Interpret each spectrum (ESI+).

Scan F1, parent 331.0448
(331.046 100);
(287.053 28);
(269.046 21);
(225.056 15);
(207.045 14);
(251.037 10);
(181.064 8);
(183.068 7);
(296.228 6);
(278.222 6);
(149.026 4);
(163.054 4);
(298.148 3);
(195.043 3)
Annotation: Best ion formula, uncertain: C16H11O8+. Eluted at 27 s.

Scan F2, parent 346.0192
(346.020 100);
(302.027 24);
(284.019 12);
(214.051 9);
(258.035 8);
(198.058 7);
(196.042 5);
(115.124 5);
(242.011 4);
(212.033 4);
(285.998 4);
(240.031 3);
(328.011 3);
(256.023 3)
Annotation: Likely metal adduct ion. Confidence 0.65. Eluted at 27 s.

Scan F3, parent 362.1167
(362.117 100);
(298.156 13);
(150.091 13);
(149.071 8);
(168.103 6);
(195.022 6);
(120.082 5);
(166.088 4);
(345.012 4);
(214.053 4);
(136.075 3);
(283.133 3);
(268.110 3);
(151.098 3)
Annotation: [M+H]+ of C17H19N3O4S, probably Omeprazole sulfone, COc1ccc2nc(S(=O)(=O)Cc3ncc(C)c(OC)c3C)[nH]c2c1. Class: Benzimidazoles. Confidence 0.86. Eluted at 28 s.
Peaks: 362.117 C17H20N3O4S+ precursor; 298.156 C17H20N3O2+ loss of O2S; 283.133 C16H17N3O2+•; 214.053 C9H12NO3S+ loss of C8H8N2O; 195.022 C8H7N2O2S+ loss of C9H13NO2; 168.103 C9H14NO2+ loss of C8H6N2O2S; 150.091 C9H12NO+; 149.071 C8H9N2O+
Structure candidates for C17H19N3O4S [M+H]+, most likely first: 0.86 Omeprazole sulfone, COc1ccc2nc(S(=O)(=O)Cc3ncc(C)c(OC)c3C)[nH]c2c1; 0.14 none of these

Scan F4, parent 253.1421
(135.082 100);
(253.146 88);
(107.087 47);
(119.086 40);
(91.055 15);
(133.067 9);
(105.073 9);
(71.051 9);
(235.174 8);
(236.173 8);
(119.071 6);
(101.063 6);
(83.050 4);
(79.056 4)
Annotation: Fragments with one fitting formula: 119.086 C9H11+, 119.071 C5H11O3+, 91.055 C7H7+. Eluted at 29 s.

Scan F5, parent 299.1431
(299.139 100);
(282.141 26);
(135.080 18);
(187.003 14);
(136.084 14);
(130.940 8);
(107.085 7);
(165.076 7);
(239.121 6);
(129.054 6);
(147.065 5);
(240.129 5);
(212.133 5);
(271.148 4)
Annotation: Neutral losses: CO to 271.148. Fragments with one fitting formula: 107.085 C8H11+. Eluted at 30 s.

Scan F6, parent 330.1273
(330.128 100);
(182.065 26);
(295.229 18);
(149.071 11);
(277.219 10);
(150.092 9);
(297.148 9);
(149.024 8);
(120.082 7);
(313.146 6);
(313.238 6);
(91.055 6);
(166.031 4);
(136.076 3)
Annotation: Fragments with one fitting formula: 150.092 C9H12NO+, 91.055 C7H7+. Commonly read as 91.055 (benzyl or tropylium), though other structures fit. Eluted at 30 s.

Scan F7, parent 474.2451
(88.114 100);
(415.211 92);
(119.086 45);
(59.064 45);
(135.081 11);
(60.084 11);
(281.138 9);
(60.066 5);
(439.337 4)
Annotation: Fragments with one fitting formula: 135.081 C9H11O+, 119.086 C9H11+. Eluted at 32 s.

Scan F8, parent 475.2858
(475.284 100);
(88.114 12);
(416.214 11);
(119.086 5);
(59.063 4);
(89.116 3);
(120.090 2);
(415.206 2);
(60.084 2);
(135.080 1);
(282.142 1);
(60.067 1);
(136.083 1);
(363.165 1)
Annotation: Neutral losses: C3H9N to 416.214. Fragments with one fitting formula: 119.086 C9H11+. Eluted at 32 s.

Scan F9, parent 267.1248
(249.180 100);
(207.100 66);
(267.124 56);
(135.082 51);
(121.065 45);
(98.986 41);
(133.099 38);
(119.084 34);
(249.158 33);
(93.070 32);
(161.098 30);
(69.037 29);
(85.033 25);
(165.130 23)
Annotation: Fragments with one fitting formula: 93.070 C7H9+. Eluted at 34 s.

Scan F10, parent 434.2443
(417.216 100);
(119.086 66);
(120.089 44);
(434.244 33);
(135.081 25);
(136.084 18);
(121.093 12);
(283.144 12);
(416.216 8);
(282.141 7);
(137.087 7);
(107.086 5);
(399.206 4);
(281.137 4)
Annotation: Best ion formula, uncertain: C26H32N3O3+. This scan alone may not settle the call. Confidence 0.73. Eluted at 35 s.
Peaks: 434.244 C26H32N3O3+ precursor; 417.216 C26H29N2O3+ loss of NH3; 399.206 C26H27N2O2+ loss of H2O + NH3; 283.144 C17H19N2O2+ loss of C9H13NO; 135.081 C9H11O+; 119.086 C9H11+; 107.086 C8H11+

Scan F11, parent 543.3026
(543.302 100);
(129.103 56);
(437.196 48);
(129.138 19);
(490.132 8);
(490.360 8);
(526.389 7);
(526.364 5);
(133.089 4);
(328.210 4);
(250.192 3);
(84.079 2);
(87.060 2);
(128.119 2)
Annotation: Fragments with one fitting formula: 129.138 C7H17N2+, 129.103 C6H13N2O+. Eluted at 35 s.

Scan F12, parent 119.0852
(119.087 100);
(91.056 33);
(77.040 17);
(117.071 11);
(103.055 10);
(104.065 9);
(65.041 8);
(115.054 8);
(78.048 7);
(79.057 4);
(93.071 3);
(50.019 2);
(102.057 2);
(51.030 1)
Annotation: The ion is C9H11+. May be an in-source fragment. Eluted at 37 s.

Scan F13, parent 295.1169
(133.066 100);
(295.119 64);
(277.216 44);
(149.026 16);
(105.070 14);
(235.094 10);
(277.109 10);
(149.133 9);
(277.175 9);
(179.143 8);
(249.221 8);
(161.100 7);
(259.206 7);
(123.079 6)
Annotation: The ion is C15H19O6+. This scan alone may not settle the call. Confidence 0.96. Eluted at 37 s.
Peaks: 295.119 C15H19O6+ precursor; 277.109 C15H17O5+ loss of H2O; 179.143 C12H19O+ loss of C3O5; 149.133 C11H17+ loss of C4H2O6; 133.066 C9H9O+ loss of C6H10O5; 105.070 C8H9+ loss of C7H10O6

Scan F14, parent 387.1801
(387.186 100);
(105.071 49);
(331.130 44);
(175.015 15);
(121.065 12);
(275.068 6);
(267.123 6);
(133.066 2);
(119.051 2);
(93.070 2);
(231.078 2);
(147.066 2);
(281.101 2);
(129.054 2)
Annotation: Fragments with one fitting formula: 121.065 C8H9O+, 105.071 C8H9+. Eluted at 37 s.

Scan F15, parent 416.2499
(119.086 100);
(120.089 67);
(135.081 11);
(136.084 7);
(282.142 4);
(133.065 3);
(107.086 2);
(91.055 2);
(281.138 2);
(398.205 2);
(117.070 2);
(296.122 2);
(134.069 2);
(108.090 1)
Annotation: Fragments with one fitting formula: 135.081 C9H11O+, 119.086 C9H11+. Eluted at 37 s.

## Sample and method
Source: Homo sapiens
This injection: treatment: peak exercise; method: reversed-phase LC-MS, positive mode, QTOF; material: plasma; clinical group: scleroderma, high risk, normal pulmonary pressures
Data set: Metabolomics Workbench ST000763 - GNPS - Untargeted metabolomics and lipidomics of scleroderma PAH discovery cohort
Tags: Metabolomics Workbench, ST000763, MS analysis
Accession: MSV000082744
